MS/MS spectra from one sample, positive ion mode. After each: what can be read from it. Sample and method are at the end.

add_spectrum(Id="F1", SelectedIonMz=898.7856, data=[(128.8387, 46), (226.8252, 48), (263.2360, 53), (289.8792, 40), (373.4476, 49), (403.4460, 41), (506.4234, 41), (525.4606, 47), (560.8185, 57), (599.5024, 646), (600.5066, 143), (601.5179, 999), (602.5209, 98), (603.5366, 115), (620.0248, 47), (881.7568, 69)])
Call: C57H104NO6+; most likely C57H100O6 as [M+NH4]+. No structure assigned. Class: Glycerolipids. This scan alone may not settle the call. Retention 823 s. Energy setting: 23.
Peaks:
  881.7568 C57H101O6+
  601.5179 C39H69O4+
  599.5024 C39H67O4+
  263.2360 C18H31O+

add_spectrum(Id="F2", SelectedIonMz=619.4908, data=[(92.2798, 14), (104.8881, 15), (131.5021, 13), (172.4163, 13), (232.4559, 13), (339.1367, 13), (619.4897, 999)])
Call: Composition C36H68NaO6+; not identified further. This ion alone may not settle the call. Retention 754 s. Energy setting: 23.

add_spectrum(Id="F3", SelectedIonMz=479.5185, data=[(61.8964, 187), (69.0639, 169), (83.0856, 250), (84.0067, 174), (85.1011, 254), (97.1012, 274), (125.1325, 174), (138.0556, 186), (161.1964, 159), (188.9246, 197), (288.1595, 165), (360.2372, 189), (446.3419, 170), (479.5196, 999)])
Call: Ion formula probably C33H67O+. This scan alone may not settle the call. The spectrum may be mixed. Retention 631 s. Energy setting: 23.

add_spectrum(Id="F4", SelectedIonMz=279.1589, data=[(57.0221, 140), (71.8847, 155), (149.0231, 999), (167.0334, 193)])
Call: C16H23O4+; most likely C16H22O4 as [M+H]+. No structure assigned. Class: Benzene and substituted derivatives. Retention 684 s. Energy setting: 23.
Structure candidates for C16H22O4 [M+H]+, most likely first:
  Diisobutyl phthalate, CC(C)COC(=O)c1ccccc1C(=O)OCC(C)C: 30%
  Dibutyl phthalate, CCCCOC(=O)c1ccccc1C(=O)OCCCC: 4%
  Octyl hydrogen phthalate, CCCCCCCCOC(=O)c1ccccc1C(=O)O: 4%
  something else: 62%
Peaks:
  167.0334 C8H7O4+
  149.0231 C8H5O3+

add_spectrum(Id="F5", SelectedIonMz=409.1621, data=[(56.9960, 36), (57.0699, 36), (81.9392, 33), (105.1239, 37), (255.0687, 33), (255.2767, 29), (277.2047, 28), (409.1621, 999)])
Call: Ion formula probably C22H26NaO6+. This ion alone may not settle the call. Retention 809 s. Energy setting: 23.

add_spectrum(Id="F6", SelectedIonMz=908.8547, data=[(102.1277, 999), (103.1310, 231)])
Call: Ion formula probably C57H112NO6+. The selected precursor is its M+2 isotope peak. Retention 709 s. Energy setting: 23.

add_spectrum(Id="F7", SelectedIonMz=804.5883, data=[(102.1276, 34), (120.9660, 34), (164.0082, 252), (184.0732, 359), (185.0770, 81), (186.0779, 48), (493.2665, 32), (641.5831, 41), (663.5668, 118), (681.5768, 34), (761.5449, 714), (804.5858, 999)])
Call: Ion formula probably C45H84NNaO7P+. Class: Glycerophospholipids. Retention 512 s. Energy setting: 23.
Peaks:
  804.5858 C45H84NNaO7P+ (precursor)
  761.5449 C43H79NaO7P+
  663.5668 C43H76NaO3+
  641.5831 C41H78NaO3+
  164.0082 C2H8NNaO4P+
  102.1276 C6H16N+

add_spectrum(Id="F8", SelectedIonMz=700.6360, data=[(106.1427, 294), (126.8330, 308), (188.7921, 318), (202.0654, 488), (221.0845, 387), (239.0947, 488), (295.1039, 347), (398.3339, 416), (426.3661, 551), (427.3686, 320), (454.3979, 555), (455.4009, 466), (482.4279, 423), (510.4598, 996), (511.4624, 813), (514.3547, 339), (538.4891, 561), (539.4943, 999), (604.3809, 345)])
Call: Ion formula probably C42H84NO6+. The selected precursor is its M+2 isotope peak. Retention 577 s. Energy setting: 23.

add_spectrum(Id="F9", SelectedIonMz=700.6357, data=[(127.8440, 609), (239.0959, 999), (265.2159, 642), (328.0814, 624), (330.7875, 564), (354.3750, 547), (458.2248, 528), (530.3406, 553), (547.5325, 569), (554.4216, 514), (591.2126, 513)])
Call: Ion formula probably C42H84NO6+. The selected precursor is its M+2 isotope peak. The spectrum may be mixed. Retention 943 s. Energy setting: 23.

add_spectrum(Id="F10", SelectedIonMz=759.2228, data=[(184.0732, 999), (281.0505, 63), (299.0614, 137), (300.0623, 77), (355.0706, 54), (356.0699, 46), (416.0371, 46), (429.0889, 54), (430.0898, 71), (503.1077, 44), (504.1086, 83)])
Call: No formula scored well. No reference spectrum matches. The spectrum may be mixed. Retention 504 s. Energy setting: 23.

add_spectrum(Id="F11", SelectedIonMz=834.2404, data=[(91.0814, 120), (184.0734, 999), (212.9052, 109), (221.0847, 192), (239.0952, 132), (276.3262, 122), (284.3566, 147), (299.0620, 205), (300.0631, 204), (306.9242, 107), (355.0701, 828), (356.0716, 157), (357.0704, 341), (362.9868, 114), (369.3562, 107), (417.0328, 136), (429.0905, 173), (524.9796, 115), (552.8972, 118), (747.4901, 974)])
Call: Likely siloxane background ion. The spectrum may be mixed. Retention 585 s. Energy setting: 23.

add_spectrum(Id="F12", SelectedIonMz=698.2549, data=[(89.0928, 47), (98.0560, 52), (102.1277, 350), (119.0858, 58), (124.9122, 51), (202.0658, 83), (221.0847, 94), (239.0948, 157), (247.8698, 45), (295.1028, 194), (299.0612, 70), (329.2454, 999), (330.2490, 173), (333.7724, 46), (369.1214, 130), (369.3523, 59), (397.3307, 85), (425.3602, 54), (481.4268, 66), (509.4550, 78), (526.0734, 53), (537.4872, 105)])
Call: No formula scored well. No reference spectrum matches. The spectrum may be mixed. Retention 729 s. Energy setting: 23.

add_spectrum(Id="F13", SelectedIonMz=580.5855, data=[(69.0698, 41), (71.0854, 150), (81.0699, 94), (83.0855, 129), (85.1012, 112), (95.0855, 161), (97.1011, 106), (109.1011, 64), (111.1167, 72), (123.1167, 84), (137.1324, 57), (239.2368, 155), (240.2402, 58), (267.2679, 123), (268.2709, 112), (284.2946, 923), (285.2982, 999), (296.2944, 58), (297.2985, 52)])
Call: No formula scored well. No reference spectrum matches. The spectrum may be mixed. Retention 540 s. Energy setting: 23.

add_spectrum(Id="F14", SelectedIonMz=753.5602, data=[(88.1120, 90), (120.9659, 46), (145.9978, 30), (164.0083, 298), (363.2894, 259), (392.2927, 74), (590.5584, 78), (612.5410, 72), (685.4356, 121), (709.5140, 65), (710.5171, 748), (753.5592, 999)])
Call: Ion formula probably C41H80NNaO7P+. The selected precursor is its M+1 isotope peak. Retention 492 s. Energy setting: 23.

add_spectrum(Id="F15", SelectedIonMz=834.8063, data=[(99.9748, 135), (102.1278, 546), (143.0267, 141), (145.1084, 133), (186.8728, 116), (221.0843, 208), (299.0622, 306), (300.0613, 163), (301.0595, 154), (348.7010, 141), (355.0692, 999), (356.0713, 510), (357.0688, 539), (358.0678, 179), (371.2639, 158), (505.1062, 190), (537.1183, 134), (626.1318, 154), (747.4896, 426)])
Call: No formula scored well. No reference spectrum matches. Retention 804 s. Energy setting: 23.

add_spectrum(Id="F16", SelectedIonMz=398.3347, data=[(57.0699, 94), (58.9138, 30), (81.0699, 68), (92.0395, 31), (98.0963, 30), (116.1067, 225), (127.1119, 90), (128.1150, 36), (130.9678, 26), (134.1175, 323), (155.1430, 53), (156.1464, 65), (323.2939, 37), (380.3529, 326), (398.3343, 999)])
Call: Composition C24H45O4+; not identified further. The selected precursor is its M+1 isotope peak. Retention 753 s. Energy setting: 23.

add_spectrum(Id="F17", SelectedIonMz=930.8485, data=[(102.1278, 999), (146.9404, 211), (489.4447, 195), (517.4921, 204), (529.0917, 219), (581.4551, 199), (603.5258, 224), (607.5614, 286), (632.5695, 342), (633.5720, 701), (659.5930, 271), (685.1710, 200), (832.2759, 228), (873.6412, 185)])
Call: Composition C59H112NO6+; not identified further. Retention 776 s. Energy setting: 23.

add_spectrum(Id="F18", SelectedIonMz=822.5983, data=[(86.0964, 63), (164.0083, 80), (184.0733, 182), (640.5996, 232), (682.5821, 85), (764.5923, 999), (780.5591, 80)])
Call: Likely the lipid PE 40:2 (C45H86NO8P, [M+Na]+). This scan alone may not settle the call. Retention 509 s. Energy setting: 23.
Peaks:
  764.5923 C43H84NNaO6P+
  640.5996 C41H79NNaO2+
  164.0083 C2H8NNaO4P+
  86.0964 C5H12N+

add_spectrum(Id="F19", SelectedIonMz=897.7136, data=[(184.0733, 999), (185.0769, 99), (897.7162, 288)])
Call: Likely the lipid PC 44:3 (C52H98NO8P, [M+H]+). The selected precursor is its M+1 isotope peak. Retention 545 s. Energy setting: 23.

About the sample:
Species: Homo sapiens
Instrument: Thermo Orbitrap Exploris 240
Preparation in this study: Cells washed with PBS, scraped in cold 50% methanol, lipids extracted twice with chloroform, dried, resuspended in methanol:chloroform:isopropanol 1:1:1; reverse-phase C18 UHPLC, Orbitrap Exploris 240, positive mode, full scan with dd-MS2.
Sample metadata: treatment: mock infection; material: cultured fibroblast cells; time: 48 hours post infection; strain: HFF-hTERT fibroblasts
Study: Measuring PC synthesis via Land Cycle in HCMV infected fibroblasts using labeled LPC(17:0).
